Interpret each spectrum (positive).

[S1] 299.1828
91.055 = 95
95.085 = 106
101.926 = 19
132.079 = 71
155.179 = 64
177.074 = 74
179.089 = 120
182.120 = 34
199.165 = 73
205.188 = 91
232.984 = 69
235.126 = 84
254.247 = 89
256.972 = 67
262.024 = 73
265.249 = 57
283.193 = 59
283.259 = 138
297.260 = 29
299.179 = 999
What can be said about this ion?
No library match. No confident formula. Fragments with one fitting formula: 155.179 C11H23+, 95.085 C7H11+, 91.055 C7H7+. Commonly read as 91.055 (benzyl or tropylium), though other structures fit. RT = 2.6 min

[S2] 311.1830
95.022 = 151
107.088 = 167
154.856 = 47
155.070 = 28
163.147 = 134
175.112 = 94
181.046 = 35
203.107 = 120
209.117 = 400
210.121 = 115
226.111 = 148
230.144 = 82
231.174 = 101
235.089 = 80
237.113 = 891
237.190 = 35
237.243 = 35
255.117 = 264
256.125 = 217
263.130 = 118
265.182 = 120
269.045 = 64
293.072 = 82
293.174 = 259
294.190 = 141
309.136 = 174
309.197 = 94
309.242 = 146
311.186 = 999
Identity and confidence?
Tentative composition C17H27O5+. This scan alone may not settle the call. RT = 2.6 min

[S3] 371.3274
119.022 = 79
169.165 = 59
179.108 = 71
188.015 = 46
219.010 = 51
245.123 = 50
253.207 = 54
268.263 = 999 (C17H34NO+)
269.113 = 50
269.260 = 360 (C16H33N2O+)
270.270 = 71
273.011 = 51
281.170 = 51
287.206 = 84
309.149 = 50
311.269 = 40
333.307 = 81
335.180 = 107
338.043 = 56
353.034 = 71
354.720 = 51
363.161 = 29
369.129 = 82
369.187 = 54
369.223 = 100
369.255 = 53
Which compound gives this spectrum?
Tentative composition C21H43N2O3+. (p = 0.60). RT = 2.6 min

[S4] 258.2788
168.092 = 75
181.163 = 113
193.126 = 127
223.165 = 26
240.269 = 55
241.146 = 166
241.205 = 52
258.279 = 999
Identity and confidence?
Tentative composition C16H36NO+. RT = 2.6 min

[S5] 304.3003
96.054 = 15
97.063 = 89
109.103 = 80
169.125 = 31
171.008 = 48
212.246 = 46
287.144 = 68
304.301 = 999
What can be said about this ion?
Tentative composition C21H38N+. This scan alone may not settle the call. RT = 2.6 min

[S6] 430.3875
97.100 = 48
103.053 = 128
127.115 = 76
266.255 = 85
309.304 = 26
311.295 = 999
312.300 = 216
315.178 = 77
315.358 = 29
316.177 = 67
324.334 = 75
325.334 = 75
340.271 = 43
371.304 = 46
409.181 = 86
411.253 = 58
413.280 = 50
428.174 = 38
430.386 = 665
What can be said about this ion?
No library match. Formula candidates: C25H52NO4+, score 0.40. RT = 2.8 min

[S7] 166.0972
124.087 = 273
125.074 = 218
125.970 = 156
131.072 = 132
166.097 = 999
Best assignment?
Tentative composition C8H12N3O+. RT = 2.8 min

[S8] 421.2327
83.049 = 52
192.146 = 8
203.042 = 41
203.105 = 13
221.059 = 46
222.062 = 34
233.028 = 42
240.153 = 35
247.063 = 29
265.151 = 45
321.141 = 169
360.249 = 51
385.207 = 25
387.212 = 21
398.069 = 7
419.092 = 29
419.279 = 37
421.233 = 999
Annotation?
[M+Na]+ of C18H39O7P, probably Tri(butoxyethyl)phosphate, CCCCOCCOP(=O)(OCCOCCCC)OCCOCCCC. RT = 2.8 min

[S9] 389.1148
149.046 = 188 (C8H7NO2+•)
167.059 = 451 (C8H9NO3+•)
169.038 = 191 (C7H7NO4+•)
186.188 = 204
191.004 = 141
205.020 = 132
207.039 = 213 (C9H7N2O4+)
223.061 = 999 (C11H11O5+)
224.066 = 247
225.042 = 942 (C13H7NO3+•)
225.175 = 60
226.040 = 222
227.028 = 122
245.010 = 200
267.014 = 132
268.011 = 179
268.117 = 188
268.990 = 191
269.197 = 50
280.039 = 207
285.011 = 157
296.335 = 119
297.084 = 272
299.063 = 796
300.056 = 320
301.052 = 163
317.074 = 197
353.251 = 44
354.843 = 53
355.069 = 204 (C21H11N2O4+ (loss of CH6O))
356.065 = 169 (C22H12O5+•)
373.172 = 138
387.185 = 97
387.237 = 272
What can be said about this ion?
Tentative composition C22H17N2O5+. This ion alone may not settle the call. (p = 0.56). RT = 2.8 min

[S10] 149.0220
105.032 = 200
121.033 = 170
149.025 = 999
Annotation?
Tentative composition C8H5O3+. May be an in-source fragment. RT = 2.8 min

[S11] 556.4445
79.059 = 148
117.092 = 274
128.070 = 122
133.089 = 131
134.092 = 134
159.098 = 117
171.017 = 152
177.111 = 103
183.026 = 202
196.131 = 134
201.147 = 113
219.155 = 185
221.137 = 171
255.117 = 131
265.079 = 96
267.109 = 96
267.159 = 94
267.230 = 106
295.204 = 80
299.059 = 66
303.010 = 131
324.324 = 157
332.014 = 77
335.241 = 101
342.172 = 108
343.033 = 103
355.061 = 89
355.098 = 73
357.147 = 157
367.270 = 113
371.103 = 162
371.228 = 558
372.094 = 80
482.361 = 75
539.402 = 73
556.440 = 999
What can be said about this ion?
Tentative composition C28H62NO9+. RT = 2.9 min

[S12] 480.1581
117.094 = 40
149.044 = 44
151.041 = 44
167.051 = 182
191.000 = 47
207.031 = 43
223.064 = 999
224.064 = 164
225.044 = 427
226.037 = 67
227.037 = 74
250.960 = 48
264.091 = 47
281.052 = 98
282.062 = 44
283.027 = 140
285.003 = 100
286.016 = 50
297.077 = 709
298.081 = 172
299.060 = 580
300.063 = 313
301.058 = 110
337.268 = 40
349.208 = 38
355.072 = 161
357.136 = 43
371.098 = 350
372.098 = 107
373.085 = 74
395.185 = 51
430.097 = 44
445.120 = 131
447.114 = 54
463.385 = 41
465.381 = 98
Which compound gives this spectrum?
Reads as siloxane background ion. (p = 0.95). RT = 2.9 min

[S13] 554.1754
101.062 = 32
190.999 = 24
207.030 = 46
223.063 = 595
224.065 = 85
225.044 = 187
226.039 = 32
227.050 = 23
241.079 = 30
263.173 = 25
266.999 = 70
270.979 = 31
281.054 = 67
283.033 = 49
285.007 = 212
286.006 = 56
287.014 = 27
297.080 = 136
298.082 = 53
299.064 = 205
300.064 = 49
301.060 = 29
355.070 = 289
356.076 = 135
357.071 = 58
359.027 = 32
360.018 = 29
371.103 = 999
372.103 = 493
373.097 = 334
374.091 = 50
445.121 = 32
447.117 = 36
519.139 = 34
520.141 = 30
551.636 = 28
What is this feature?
Reads as siloxane background ion. This scan alone may not settle the call. (p = 0.93). RT = 3.1 min

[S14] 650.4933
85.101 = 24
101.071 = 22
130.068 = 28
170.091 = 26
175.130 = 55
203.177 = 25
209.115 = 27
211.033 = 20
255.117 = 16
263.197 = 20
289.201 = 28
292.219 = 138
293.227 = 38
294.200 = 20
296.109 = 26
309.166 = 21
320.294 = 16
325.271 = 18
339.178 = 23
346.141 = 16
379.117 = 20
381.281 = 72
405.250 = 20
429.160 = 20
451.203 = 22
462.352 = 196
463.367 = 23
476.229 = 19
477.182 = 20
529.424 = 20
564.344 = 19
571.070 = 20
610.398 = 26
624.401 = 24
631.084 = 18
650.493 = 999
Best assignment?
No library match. No confident formula. Fragments with one fitting formula: 101.071 C4H9N2O+, 85.101 C6H13+. RT = 3.4 min

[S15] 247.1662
124.087 = 999 (C6H10N3+)
124.117 = 21
125.085 = 74
148.070 = 32
189.113 = 125 (C10H13N4+ (loss of C2H6N2))
205.094 = 23
206.109 = 34
206.145 = 72
207.143 = 32
229.108 = 24
247.164 = 626 (C12H19N6+ precursor)
What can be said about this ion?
Tentative composition C12H19N6+. This scan alone may not settle the call. (p = 0.90). RT = 4.0 min

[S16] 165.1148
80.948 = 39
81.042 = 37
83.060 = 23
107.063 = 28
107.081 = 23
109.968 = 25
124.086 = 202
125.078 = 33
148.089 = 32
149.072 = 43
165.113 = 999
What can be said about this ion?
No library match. No confident formula. Precursor loses NH3 to 148.089. Fragments with one fitting formula: 83.060 C4H7N2+. RT = 4.0 min

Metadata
MS platform: maXis
Run type: blank
Study: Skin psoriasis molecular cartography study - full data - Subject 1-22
